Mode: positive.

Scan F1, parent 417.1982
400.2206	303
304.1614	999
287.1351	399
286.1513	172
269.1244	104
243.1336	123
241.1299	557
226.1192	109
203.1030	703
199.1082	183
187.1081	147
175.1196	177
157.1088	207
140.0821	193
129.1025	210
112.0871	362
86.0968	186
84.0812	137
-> Fragments with one fitting formula: 157.1088 C6H13N4O+, 140.0821 C6H10N3O+, 129.1025 C6H13N2O+, 112.0871 C5H10N3+, 86.0968 C5H12N+, 84.0812 C5H10N+. Often a marker: 86.0968 (leucine or isoleucine immonium); isomers are possible. Retention time: 30 s.

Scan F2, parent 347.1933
330.1684	48
329.1812	185
234.1092	184	C8H16N3O5+
228.1346	296	C10H18N3O3+
217.0826	322	C8H13N2O5+
216.0980	320	C8H14N3O4+
211.1087	137	C10H15N2O3+
199.0721	114	C8H11N2O4+
183.1137	143	C9H15N2O2+
130.0502	178	C5H8NO3+
129.1023	310	C6H13N2O+
110.0719	126	C5H8N3+
87.0559	97	C3H7N2O+
86.0966	999	C5H12N+
84.0808	203	C5H10N+
-> Tentatively Ile-Asn-Thr, CCC(C)C(N)C(=O)NC(CC(N)=O)C(=O)NC(C(=O)O)C(C)O or a related isomer (C14H26N4O6, [M+H]+). Class: Polypeptides. Retention time: 30 s.
Candidates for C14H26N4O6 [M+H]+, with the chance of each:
Ile-Asn-Thr, CCC(C)C(N)C(=O)NC(CC(N)=O)C(=O)NC(C(=O)O)C(C)O 42%
Leu-Asn-Thr, CC(C)CC(N)C(=O)NC(CC(N)=O)C(=O)NC(C(=O)O)C(C)O 7%
other 51%

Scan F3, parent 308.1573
308.1575	999	precursor
211.1057	592	C8H16N2NaO3+
209.0900	26	C8H14N2NaO3+
195.1132	113	C10H15N2O2+
138.0527	262	C5H9NNaO2+
112.0369	32	C3H7NNaO2+
84.0811	41	C5H10N+
-> Likely formula C13H23N3O4 ([M+Na]+, ion C13H23N3NaO4+). Retention time: 30 s.
Candidates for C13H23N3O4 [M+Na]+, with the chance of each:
Ala-Val-Pro, CC(N)C(=O)NC(C(=O)N1CCCC1C(=O)O)C(C)C 49%
other 51%

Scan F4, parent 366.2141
366.2142	79	precursor
269.1111	195
253.1297	69	C11H17N4O3+
251.1505	999	C12H19N4O2+
235.1194	162	C11H15N4O2+
234.1241	481	C12H16N3O2+
223.1559	193	C11H19N4O+
190.1343	43	C11H16N3+
180.0268	43
178.1342	127	C10H16N3+
166.0614	703	C7H8N3O2+
156.0771	66	C6H10N3O2+
138.0664	47	C6H8N3O+
110.0715	721	C5H8N3+
86.0966	111	C5H12N+
-> Tentatively CC(C)CC(N)C(=O)NC(Cc1cnc[nH]1)C(=O)N1CCCC1C(=O)O or a related isomer (C17H27N5O4, [M+H]+). Retention time: 31 s.
Candidates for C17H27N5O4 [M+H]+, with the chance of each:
CC(C)CC(N)C(=O)NC(Cc1cnc[nH]1)C(=O)N1CCCC1C(=O)O 39%
CCC(C)C(N)C(=O)NC(Cc1cnc[nH]1)C(=O)N1CCCC1C(=O)O 17%
other 44%

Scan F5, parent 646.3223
646.3228	999	precursor
628.3141	43	C27H46N7O8S+
332.1270	126
315.2026	119	C14H27N4O4+
314.1154	169	C17H12N7+
244.1658	921	C11H22N3O3+
226.1556	230	C11H20N3O2+
201.0874	382	C8H13N2O4+
183.0765	146	C8H11N2O3+
173.0923	191	C7H13N2O3+
155.0820	88	C7H11N2O2+
147.1132	272	C6H15N2O2+
141.1021	41	C7H13N2O+
130.0863	108	C6H12NO2+
129.1026	345	C6H13N2O+
104.0530	279	C4H10NS+
84.0811	267	C5H10N+
-> [M+H]+ of C27H47N7O9S; probably CSCCC(NC(=O)C(C)NC(=O)C(N)CCC(=O)O)C(=O)NC(C)C(=O)N1CCCC1C(=O)NC(CCCCN)C(=O)O or a near isomer. Class: Polypeptides. Retention time: 32 s.
Candidates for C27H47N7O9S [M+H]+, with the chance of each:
CSCCC(NC(=O)C(C)NC(=O)C(N)CCC(=O)O)C(=O)NC(C)C(=O)N1CCCC1C(=O)NC(CCCCN)C(=O)O 74%
other 26%

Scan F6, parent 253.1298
253.1274	98	precursor
235.1194	578	C11H15N4O2+
156.0771	187	C6H10N3O2+
138.0664	52	C6H8N3O+
116.0708	102	C5H10NO2+
110.0715	999	C5H8N3+
-> Tentatively Histidylproline, NC(Cc1c[nH]cn1)C(=O)N1CCCC1C(=O)O or a related isomer (C11H16N4O3, [M+H]+). Class: Carboxylic acids and derivatives. Retention time: 32 s.
Candidates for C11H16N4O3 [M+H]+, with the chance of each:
Histidylproline, NC(Cc1c[nH]cn1)C(=O)N1CCCC1C(=O)O 54%
Pro-His, O=C(O)C(Cc1cnc[nH]1)NC(=O)C1CCCN1 3%
other 43%

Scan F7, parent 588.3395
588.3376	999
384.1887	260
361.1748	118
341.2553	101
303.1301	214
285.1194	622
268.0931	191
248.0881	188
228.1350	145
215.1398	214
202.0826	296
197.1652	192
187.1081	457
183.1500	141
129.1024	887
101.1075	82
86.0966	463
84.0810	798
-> Ranked ion formulas (unconfirmed): C30H46N5O7+ 0.12. Fragments with one fitting formula: 129.1024 C6H13N2O+, 101.1075 C5H13N2+, 86.0966 C5H12N+, 84.0810 C5H10N+. Often a marker: 86.0966 (leucine or isoleucine immonium), 84.0810 (lysine or pipecolate immonium); isomers are possible. Retention time: 32 s.

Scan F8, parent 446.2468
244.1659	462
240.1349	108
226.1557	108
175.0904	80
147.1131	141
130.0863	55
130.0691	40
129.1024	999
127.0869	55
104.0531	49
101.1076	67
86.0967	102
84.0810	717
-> Fragments with one fitting formula: 147.1131 C6H15N2O2+, 130.0863 C6H12NO2+, 129.1024 C6H13N2O+, 127.0869 C6H11N2O+, 101.1076 C5H13N2+, 86.0967 C5H12N+, 84.0810 C5H10N+. Often a marker: 84.0810 (lysine or pipecolate immonium); isomers are possible. Retention time: 32 s.

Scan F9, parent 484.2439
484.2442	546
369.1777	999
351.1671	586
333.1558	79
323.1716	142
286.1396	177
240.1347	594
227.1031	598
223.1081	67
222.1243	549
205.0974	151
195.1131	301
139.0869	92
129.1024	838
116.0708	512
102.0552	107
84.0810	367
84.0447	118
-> Fragments with one fitting formula: 139.0869 C7H11N2O+, 129.1024 C6H13N2O+, 116.0708 C5H10NO2+, 102.0552 C4H8NO2+, 84.0810 C5H10N+, 84.0447 C4H6NO+. Often a marker: 84.0810 (lysine or pipecolate immonium); isomers are possible. Retention time: 32 s.

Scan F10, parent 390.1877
259.0926	270	C10H15N2O6+
243.1344	489	C11H19N2O4+
241.0822	108	C10H13N2O5+
215.1396	729	C10H19N2O3+
197.1288	267	C10H17N2O2+
148.0608	497	C5H10NO4+
144.0659	122	C6H10NO3+
130.0864	61	C6H12NO2+
130.0503	181	C5H8NO3+
129.1024	193	C6H13N2O+
110.0715	250	C5H8N3+
102.0552	258	C4H8NO2+
86.0967	999	C5H12N+
84.0811	215	C5H10N+
84.0446	257	C4H6NO+
-> Tentatively Leu-Glu-Glu, CC(C)CC(N)C(=O)NC(CCC(=O)O)C(=O)NC(CCC(=O)O)C(=O)O or a related isomer (C16H27N3O8, [M+H]+). Class: Polypeptides. Retention time: 33 s.
Candidates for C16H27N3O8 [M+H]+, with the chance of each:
Leu-Glu-Glu, CC(C)CC(N)C(=O)NC(CCC(=O)O)C(=O)NC(CCC(=O)O)C(=O)O 40%
Ile-Glu-Glu, CCC(C)C(N)C(=O)NC(CCC(=O)O)C(=O)NC(CCC(=O)O)C(=O)O 6%
other 54%

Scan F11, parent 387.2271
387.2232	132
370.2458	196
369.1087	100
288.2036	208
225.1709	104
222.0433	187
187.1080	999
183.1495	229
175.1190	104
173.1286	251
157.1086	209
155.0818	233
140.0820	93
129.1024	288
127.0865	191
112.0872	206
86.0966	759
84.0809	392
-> Fragments with one fitting formula: 173.1286 C8H17N2O2+, 157.1086 C6H13N4O+, 155.0818 C7H11N2O2+, 140.0820 C6H10N3O+, 129.1024 C6H13N2O+, 127.0865 C6H11N2O+, 112.0872 C5H10N3+, 86.0966 C5H12N+, 84.0809 C5H10N+. Often a marker: 86.0966 (leucine or isoleucine immonium), 84.0809 (lysine or pipecolate immonium); isomers are possible. Retention time: 33 s.

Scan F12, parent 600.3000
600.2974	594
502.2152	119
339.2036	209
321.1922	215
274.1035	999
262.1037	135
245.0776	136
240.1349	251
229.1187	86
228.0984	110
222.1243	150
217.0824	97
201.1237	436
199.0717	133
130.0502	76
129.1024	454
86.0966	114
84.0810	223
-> Fragments with one fitting formula: 130.0502 C5H8NO3+, 129.1024 C6H13N2O+, 86.0966 C5H12N+, 84.0810 C5H10N+. Often a marker: 84.0810 (lysine or pipecolate immonium); isomers are possible. Retention time: 34 s.

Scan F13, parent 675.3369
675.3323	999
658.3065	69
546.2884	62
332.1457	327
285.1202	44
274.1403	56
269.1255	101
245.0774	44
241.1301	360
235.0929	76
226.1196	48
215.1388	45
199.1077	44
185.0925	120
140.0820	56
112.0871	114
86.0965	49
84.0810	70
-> Ion formula probably C28H48N7O12+. The selected precursor is its M+1 isotope peak. Retention time: 34 s.

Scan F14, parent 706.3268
617.2762	64
518.2470	999
429.1977	178
320.1445	93	C24H18N+
302.1346	99	C12H20N3O6+
300.1553	73	C13H22N3O5+
282.1436	386
264.1337	167	C11H16N6O2+•
231.0981	375	C9H15N2O5+
203.1029	236	C8H15N2O4+
201.0870	218	C8H13N2O4+
199.1077	225	C9H15N2O3+
185.0924	236	C8H13N2O3+
181.0976	370	C9H13N2O2+
171.1125	345	C8H15N2O2+
129.1024	95	C6H13N2O+
116.0707	64	C5H10NO2+
84.0444	79	C4H6NO+
-> Likely formula C28H47N7O14 ([M+H]+, ion C28H48N7O14+). Retention time: 35 s.

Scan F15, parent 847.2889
749.3105	296	C32H45N8O13+
603.2456	168
474.1910	268
345.1570	156
328.1156	294
310.1006	197
276.1348	222
259.1081	228
241.0817	182
231.1139	114
199.0712	143
181.0612	125	C8H9N2O3+
165.1026	293	C9H13N2O+
147.0766	403	C5H11N2O3+
130.0500	296	C5H8NO3+
120.0810	999	C8H10N+
102.0549	132	C4H8NO2+
84.0447	260	C4H6NO+
-> Ion formula probably C32H48N8O17P+. Retention time: 35 s.

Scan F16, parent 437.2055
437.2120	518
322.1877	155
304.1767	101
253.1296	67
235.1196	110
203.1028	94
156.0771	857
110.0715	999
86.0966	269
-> Fragments with one fitting formula: 156.0771 C6H10N3O2+, 110.0715 C5H8N3+, 86.0966 C5H12N+. Often a marker: 110.0715 (histidine immonium), 86.0966 (leucine or isoleucine immonium); isomers are possible. Retention time: 37 s.

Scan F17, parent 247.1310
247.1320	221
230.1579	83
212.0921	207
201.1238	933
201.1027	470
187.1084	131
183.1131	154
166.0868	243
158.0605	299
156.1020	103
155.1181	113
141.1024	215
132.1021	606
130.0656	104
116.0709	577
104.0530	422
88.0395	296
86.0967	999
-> Fragments with one fitting formula: 155.1181 C8H15N2O+, 141.1024 C7H13N2O+, 132.1021 C6H14NO2+, 116.0709 C5H10NO2+, 88.0395 C3H6NO2+, 86.0967 C5H12N+. Often a marker: 86.0967 (leucine or isoleucine immonium); isomers are possible. Retention time: 37 s.

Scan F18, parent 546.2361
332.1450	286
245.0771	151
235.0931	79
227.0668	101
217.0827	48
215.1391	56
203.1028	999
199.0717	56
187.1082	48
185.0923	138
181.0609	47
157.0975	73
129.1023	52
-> Ranked ion formulas (unconfirmed): C29H32N5O6+ 0.17. Fragments with one fitting formula: 157.0975 C7H13N2O2+, 129.1023 C6H13N2O+. Retention time: 38 s.

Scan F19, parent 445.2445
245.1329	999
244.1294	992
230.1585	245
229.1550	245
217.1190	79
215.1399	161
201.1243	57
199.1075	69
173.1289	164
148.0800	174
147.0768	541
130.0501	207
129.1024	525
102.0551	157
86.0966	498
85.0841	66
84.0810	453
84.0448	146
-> Fragments with one fitting formula: 173.1289 C8H17N2O2+, 147.0768 C5H11N2O3+, 130.0501 C5H8NO3+, 129.1024 C6H13N2O+, 102.0551 C4H8NO2+, 86.0966 C5H12N+, 84.0810 C5H10N+, 84.0448 C4H6NO+. Often a marker: 86.0966 (leucine or isoleucine immonium), 84.0810 (lysine or pipecolate immonium); isomers are possible. Retention time: 39 s.

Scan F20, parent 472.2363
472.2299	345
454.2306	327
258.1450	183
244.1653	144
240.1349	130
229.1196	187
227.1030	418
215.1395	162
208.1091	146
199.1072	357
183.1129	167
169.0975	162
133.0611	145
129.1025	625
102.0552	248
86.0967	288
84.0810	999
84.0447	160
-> Fragments with one fitting formula: 169.0975 C8H13N2O2+, 129.1025 C6H13N2O+, 102.0552 C4H8NO2+, 86.0967 C5H12N+, 84.0810 C5H10N+, 84.0447 C4H6NO+. Often a marker: 86.0967 (leucine or isoleucine immonium), 84.0810 (lysine or pipecolate immonium), 84.0447 (glutamate or glutamine fragment); isomers are possible. Retention time: 39 s.

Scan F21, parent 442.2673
230.1139	999	C9H16N3O4+
213.0875	152	C9H13N2O4+
185.1650	65	C10H21N2O+
169.1335	54	C9H17N2O+
133.0611	92	C4H9N2O3+
116.0707	53	C5H10NO2+
86.0967	134	C5H12N+
-> Likely formula C20H35N5O6 ([M+H]+, ion C20H36N5O6+). Retention time: 41 s.

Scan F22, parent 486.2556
260.1970	87	C12H26N3O3+
245.1136	999	C10H17N2O5+
242.1503	99	C11H20N3O3+
229.1552	210	C11H21N2O3+
225.1236	46	C11H17N2O3+
208.0970	46	C11H14NO3+
147.1130	100	C6H15N2O2+
131.1180	145	C6H15N2O+
130.0866	87	C6H12NO2+
129.1027	234	C6H13N2O+
86.0966	543	C5H12N+
84.0811	181	C5H10N+
84.0448	44	C4H6NO+
-> Ion formula probably C21H36N5O8+. Retention time: 42 s.

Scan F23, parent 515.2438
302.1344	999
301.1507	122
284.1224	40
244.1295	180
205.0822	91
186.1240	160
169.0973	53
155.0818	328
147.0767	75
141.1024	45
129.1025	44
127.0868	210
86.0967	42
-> Fragments with one fitting formula: 169.0973 C8H13N2O2+, 155.0818 C7H11N2O2+, 147.0767 C5H11N2O3+, 127.0868 C6H11N2O+. Retention time: 43 s.

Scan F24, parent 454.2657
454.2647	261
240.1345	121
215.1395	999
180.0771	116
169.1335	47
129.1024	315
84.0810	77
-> Fragments with one fitting formula: 129.1024 C6H13N2O+, 84.0810 C5H10N+. Retention time: 44 s.

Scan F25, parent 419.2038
391.2099	163
322.1736	41	C14H25N3NaO4+
110.0715	999	C5H8N3+
86.0966	242	C5H12N+
84.0811	48	C5H10N+
-> Likely formula C17H28N6O5 ([M+Na]+, ion C17H28N6NaO5+). This ion alone may not settle the call. Retention time: 45 s.

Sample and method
Species: Bacillus subtilis
Instrument: Q Exactive
Genotype: surfactin (srf) cluster knockout
Project: IIN - Bacillus subtilis delta-SRF
MassIVE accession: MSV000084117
